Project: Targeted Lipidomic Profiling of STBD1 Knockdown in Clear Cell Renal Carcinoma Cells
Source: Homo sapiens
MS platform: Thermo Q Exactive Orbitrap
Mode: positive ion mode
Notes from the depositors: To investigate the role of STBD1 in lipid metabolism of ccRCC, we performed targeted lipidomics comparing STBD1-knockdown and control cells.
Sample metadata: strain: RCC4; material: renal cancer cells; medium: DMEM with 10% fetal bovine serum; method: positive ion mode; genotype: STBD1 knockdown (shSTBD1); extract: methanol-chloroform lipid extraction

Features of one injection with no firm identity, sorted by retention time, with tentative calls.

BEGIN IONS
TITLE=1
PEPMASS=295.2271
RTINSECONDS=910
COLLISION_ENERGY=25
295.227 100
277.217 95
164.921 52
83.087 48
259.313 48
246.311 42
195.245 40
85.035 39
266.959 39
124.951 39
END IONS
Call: Ion formula C18H31O3+; adduct and structure open. The spectrum may be mixed.

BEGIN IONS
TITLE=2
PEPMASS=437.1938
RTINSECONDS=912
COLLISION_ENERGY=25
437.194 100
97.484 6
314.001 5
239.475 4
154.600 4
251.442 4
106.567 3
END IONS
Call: Ion formula probably C24H30NaO6+. This ion alone may not settle the call.

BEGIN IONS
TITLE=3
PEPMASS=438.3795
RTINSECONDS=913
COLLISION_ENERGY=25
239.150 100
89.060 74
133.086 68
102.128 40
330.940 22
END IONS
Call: Ion formula probably C23H52NO6+. Class: Organooxygen compounds.
Assigned peaks: 239.150 C10H23O6+

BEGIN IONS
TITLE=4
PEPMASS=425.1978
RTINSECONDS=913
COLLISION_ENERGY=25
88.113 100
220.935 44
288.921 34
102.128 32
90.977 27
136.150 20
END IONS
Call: Small ions: 102.128 C6H16N+, 88.113 C5H14N+. No confident formula. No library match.

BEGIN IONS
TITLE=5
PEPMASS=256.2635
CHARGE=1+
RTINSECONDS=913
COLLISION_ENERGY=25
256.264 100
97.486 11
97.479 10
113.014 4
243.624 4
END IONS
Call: Ion formula probably C16H34NO+. This ion alone may not settle the call.

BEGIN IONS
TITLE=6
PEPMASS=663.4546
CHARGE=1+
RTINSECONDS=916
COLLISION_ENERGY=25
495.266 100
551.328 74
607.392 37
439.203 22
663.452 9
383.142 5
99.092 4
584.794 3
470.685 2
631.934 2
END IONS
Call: Ion formula probably C42H64O4P+. The call may need more than this one scan.

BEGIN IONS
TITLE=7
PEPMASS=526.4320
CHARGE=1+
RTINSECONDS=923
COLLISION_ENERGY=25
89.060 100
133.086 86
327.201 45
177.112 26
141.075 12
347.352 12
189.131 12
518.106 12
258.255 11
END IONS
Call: Likely formula C27H56O8 ([M+NH4]+, ion C27H60NO8+). Class: Organooxygen compounds. This scan alone may not settle the call.
Chance of each structure for C27H56O8 [M+NH4]+: CCCCCCCCCCCCCOCCOCCOCCOCCOCCOCCOCCO (0.27); CC(C)CCCCCCCCCCOCCOCCOCCOCCOCCOCCOCCO (0.06); CCCCCCCCCCCC(C)OCCOCCOCCOCCOCCOCCOCCO (in silico) (0.04); none of these (0.63)

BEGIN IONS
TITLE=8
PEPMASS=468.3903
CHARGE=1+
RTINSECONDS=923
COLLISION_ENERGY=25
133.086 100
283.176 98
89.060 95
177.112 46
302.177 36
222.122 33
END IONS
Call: Likely formula C24H50O7 ([M+NH4]+, ion C24H54NO7+). Class: Organooxygen compounds.
Chance of each structure for C24H50O7 [M+NH4]+: Hexaethylene glycol monododecyl ether, CCCCCCCCCCCCOCCOCCOCCOCCOCCOCCO (0.15); CCCCCCCCCCC(C)OCCOCCOCCOCCOCCOCCO (in silico) (0.05); CCCCCCCC(CCCC)OCCOCCOCCOCCOCCOCCO (0.04); none of these (0.76)
Assigned peaks: 283.176 C12H27O7+

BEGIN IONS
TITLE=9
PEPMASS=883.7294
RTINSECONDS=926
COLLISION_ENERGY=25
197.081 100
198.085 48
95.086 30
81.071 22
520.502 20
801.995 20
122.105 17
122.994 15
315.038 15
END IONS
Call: Small ions: 95.086 C7H11+, 81.071 C6H9+. No confident formula. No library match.

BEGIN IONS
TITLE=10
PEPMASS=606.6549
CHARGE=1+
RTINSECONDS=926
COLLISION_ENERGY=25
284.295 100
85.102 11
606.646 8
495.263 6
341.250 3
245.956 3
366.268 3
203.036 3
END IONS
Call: Ion formula probably C41H84NO+.

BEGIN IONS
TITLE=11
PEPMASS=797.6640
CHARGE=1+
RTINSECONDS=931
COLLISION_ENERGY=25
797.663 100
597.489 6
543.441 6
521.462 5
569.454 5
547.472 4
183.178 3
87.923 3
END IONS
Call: Ion formula probably C49H90NaO6+.

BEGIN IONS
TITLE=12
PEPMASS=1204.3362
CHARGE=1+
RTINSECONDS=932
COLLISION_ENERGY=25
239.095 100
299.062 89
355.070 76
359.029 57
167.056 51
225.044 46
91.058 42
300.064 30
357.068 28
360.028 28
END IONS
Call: Likely siloxane background ion.

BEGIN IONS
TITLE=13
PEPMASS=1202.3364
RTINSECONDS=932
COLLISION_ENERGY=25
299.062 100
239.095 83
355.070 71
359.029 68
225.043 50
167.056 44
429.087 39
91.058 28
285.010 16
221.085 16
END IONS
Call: Likely siloxane background ion.

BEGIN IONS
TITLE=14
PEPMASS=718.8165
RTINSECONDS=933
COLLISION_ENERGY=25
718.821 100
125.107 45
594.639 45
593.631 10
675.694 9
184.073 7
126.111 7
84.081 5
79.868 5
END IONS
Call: Small ions: 125.107 C7H13N2+, 84.081 C5H10N+. No confident formula. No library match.

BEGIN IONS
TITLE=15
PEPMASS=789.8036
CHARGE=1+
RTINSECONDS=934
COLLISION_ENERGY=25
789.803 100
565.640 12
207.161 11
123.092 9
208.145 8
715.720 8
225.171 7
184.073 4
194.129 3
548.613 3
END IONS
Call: Small ions: 123.092 C7H11N2+. No confident formula. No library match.

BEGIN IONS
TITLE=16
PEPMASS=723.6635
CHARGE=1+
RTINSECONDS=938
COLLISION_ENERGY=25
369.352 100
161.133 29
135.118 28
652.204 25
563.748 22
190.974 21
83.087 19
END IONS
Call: Small ions: 161.133 C12H17+, 135.118 C10H15+. No confident formula. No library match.

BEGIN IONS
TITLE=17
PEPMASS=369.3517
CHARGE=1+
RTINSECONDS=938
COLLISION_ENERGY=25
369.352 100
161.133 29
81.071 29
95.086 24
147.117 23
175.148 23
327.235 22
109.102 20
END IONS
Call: [M+H-2H2O]+ of C27H48O2; a weak lead is 5-beta-cholestan-3-beta,6-beta-diol, CC(C)CCCC(C)C1CCC2C3CC(O)C4CC(O)CCC4(C)C3CCC12C or something close to it. Class: Steroids and steroid derivatives.
Chance of each structure: Cholestan-3-One, CC(C)CCCC(C)C1CCC2C3CCC4CC(=O)CCC4(C)C3CCC12C as [M+H-H2O]+ (0.14); 5-beta-cholestan-3-beta,6-beta-diol, CC(C)CCCC(C)C1CCC2C3CC(O)C4CC(O)CCC4(C)C3CCC12C as [M+H-2H2O]+ (0.05); CC(C)CCCC(C)C1CCC2C3CCC4CC(O)CC(O)C4(C)C3CCC12C as [M+H-2H2O]+ (0.05); 5alpha-Hydroxycholesterol, CC(C)CCCC(C)C1CCC2C3CCC4(O)CC(O)CCC4(C)C3CCC12C as [M+H-2H2O]+ (0.03); 5beta-cholestane-3alpha,7alpha-diol, CC(C)CCCC(C)C1CCC2C3C(O)CC4CC(O)CCC4(C)C3CCC12C as [M+H-2H2O]+ (0.03); none of these (0.70)
Assigned peaks: 369.352 precursor; 161.133 C12H17+; 109.102 C8H13+; 95.086 C7H11+; 81.071 C6H9+

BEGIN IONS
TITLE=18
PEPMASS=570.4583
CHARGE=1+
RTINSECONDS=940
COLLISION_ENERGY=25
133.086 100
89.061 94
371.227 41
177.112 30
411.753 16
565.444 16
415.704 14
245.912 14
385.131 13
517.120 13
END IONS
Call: Likely formula C29H60O9 ([M+NH4]+, ion C29H64NO9+). Class: Organooxygen compounds. This scan alone may not settle the call.
Chance of each structure for C29H60O9 [M+NH4]+: CCCCCCCCCCCCCOCCOCCOCCOCCOCCOCCOCCOCCO (0.30); CC(C)CCCCCCCCCCOCCOCCOCCOCCOCCOCCOCCOCCO (0.06); none of these (0.64)
Assigned peaks: 133.086 C6H13O3+; 89.061 C4H9O2+

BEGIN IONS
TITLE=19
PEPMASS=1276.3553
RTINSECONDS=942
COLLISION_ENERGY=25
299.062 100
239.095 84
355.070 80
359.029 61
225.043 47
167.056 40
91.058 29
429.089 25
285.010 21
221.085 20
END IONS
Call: Likely siloxane background ion.

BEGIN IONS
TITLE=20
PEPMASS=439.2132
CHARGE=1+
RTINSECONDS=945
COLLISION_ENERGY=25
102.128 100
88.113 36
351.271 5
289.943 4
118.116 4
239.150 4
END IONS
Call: Small ions: 102.128 C6H16N+, 88.113 C5H14N+. No confident formula. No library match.

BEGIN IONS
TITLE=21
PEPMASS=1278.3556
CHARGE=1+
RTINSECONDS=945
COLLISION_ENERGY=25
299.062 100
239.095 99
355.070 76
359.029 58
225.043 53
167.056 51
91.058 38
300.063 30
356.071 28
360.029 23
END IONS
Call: Likely siloxane background ion.

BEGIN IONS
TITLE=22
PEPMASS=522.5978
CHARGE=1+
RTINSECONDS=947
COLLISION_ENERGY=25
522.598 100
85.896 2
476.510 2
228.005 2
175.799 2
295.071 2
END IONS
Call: Ion formula probably C36H76N+.

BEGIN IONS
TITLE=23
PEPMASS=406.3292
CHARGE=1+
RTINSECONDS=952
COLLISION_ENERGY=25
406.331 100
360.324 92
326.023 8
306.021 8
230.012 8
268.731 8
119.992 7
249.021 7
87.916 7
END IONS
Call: Ion formula probably C23H45NNaO3+.
Chance of each structure for C23H45NO3 [M+Na]+: Serinolamide A, CCCCCCCCCCCCCC=CCCC(=O)N(C)C(CO)COC (0.18); none of these (0.82)
Assigned peaks: 406.331 precursor; 360.324 C22H43NNaO+ (CH2O2 lost)

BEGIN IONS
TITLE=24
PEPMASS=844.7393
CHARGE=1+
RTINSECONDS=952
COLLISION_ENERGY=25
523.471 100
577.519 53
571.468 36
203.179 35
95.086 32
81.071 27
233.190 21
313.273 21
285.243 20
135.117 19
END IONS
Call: Ion formula C53H98NO6+; adduct and structure open.

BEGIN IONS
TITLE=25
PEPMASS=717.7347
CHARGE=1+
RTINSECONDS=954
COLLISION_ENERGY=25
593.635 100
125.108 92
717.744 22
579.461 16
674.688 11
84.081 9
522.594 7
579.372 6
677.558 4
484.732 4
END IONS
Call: Small ions: 125.108 C7H13N2+, 84.081 C5H10N+. No confident formula. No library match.

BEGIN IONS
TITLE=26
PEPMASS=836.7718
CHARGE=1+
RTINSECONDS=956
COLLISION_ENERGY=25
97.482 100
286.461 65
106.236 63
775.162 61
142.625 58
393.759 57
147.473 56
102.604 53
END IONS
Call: Ion formula probably C52H102NO6+. This scan alone may not settle the call. Some main peaks are unassigned, so the spectrum may be mixed.

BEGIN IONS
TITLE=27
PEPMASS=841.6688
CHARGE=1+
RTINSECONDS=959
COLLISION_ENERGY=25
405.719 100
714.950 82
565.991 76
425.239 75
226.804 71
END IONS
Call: Ion formula C51H94KO6+; adduct and structure open. This ion alone may not settle the call. Some main peaks are unassigned, so the spectrum may be mixed.

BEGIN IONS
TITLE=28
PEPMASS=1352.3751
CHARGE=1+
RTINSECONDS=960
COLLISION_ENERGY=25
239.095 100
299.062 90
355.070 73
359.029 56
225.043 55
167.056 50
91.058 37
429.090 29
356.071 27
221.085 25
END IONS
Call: Likely siloxane background ion.

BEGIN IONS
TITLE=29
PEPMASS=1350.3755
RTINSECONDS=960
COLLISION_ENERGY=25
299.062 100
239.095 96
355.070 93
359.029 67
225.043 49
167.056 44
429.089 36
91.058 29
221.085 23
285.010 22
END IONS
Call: Likely siloxane background ion.

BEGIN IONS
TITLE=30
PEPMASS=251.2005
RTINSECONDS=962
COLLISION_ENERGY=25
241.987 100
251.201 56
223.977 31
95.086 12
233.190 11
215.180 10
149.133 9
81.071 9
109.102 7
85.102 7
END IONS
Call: Ion formula C16H27O2+; adduct and structure open.
